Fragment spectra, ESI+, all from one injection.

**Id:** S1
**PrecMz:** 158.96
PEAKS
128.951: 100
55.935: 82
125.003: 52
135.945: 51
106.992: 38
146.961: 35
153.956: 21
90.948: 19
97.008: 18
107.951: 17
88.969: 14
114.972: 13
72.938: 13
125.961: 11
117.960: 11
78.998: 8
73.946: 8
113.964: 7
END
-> Reads as inorganic or metal-containing ion. (p = 0.80). Retention 2.3 min.

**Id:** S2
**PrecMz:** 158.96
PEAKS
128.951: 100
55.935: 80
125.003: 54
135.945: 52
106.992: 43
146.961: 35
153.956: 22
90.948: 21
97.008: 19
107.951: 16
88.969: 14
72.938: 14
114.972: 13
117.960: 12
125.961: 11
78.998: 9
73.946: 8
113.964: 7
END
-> Reads as inorganic or metal-containing ion. (p = 0.80). Retention 2.4 min.

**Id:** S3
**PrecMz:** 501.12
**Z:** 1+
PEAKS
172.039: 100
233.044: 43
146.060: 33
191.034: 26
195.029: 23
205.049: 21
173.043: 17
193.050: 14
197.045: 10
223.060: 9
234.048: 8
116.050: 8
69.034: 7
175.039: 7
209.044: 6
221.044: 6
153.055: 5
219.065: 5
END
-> Likely calcium adduct ion: CaC16H31NO12S+. (p = 0.50). Retention 2.0 min.

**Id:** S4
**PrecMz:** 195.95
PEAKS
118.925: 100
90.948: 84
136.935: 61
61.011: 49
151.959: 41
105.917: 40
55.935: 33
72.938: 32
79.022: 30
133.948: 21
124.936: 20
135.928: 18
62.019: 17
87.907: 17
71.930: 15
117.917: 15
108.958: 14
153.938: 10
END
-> Reads as inorganic or metal-containing ion. (p = 0.80). Retention 2.0 min.

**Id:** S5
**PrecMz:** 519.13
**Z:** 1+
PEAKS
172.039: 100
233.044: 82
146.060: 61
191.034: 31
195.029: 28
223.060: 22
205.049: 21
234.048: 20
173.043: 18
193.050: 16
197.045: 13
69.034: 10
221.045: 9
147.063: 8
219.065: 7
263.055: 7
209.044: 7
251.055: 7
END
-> Fragments with one fitting formula: 69.034 C4H5O+. Retention 2.0 min.

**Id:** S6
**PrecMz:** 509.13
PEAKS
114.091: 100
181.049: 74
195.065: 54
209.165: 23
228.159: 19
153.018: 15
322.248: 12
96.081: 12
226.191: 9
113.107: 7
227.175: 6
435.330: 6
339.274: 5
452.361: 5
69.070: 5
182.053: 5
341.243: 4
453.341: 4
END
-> Fragments with one fitting formula: 114.091 C6H12NO+, 113.107 C6H13N2+, 96.081 C6H10N+, 69.070 C5H9+. Retention 2.6 min.

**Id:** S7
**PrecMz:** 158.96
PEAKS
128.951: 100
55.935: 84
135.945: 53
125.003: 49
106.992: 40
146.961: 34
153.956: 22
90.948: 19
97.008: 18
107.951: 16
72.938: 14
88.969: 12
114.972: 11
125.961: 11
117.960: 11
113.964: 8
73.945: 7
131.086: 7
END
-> Reads as inorganic or metal-containing ion. (p = 0.80). Retention 2.2 min.

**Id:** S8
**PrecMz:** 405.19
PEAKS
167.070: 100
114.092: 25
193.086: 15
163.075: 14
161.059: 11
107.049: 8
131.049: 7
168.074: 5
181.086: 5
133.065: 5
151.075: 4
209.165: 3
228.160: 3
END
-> Fragments with one fitting formula: 114.092 C6H12NO+, 107.049 C7H7O+. Retention 2.2 min.

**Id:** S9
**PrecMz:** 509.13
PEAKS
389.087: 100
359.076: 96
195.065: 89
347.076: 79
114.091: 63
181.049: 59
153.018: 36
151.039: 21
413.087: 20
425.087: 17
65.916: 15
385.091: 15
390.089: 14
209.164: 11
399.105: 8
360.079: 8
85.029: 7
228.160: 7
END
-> Fragments with one fitting formula: 114.091 C6H12NO+, 85.029 C4H5O2+. Retention 2.2 min.

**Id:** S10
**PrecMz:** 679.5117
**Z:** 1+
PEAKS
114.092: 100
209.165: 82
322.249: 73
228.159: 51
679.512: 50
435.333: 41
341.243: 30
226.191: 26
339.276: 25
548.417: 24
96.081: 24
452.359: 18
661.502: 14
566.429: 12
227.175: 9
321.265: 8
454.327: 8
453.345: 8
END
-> Fragments with one fitting formula: 114.092 C6H12NO+, 96.081 C6H10N+. Retention 2.3 min.

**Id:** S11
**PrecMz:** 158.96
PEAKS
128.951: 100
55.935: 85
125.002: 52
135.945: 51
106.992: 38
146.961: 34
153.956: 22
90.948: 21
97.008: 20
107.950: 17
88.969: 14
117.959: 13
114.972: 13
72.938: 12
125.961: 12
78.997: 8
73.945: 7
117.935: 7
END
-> Reads as inorganic or metal-containing ion. (p = 0.80). Retention 2.6 min.

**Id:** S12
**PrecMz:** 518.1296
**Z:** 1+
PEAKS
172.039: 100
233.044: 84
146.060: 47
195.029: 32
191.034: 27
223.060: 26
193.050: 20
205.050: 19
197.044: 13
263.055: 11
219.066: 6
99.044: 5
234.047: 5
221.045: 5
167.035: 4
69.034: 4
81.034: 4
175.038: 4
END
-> Fragments with one fitting formula: 99.044 C5H7O2+. Retention 2.0 min.

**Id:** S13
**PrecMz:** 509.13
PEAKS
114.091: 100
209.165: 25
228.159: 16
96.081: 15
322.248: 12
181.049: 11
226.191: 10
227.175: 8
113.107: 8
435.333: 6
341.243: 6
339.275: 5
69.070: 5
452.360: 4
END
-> Fragments with one fitting formula: 114.091 C6H12NO+, 113.107 C6H13N2+, 96.081 C6H10N+. Retention 2.6 min.

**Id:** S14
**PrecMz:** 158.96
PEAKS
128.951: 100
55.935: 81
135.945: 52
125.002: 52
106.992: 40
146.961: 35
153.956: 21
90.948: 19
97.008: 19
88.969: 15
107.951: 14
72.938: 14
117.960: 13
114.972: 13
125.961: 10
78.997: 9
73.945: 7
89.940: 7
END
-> Reads as inorganic or metal-containing ion. (p = 0.80). Retention 2.6 min.

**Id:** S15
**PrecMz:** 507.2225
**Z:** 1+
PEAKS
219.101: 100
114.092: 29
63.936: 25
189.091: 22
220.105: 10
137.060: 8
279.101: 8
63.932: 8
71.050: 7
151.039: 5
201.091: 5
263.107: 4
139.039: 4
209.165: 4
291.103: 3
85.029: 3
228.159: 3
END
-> Fragments with one fitting formula: 137.060 C8H9O2+, 114.092 C6H12NO+, 71.050 C4H7O+. Retention 2.2 min.

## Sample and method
Species: Euphorbiaceae
Instrument: Q-Exactive Plus
Study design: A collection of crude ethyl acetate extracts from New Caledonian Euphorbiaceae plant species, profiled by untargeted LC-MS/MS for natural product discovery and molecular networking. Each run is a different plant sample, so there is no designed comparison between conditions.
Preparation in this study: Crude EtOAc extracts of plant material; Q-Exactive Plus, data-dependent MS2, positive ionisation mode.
Extract: ethyl acetate
Method: Q-Exactive Plus, ddMS2, positive mode
Material: plant crude extract
Setting: New Caledonia
Data set: New Caledonian Euphorbiaceae part1
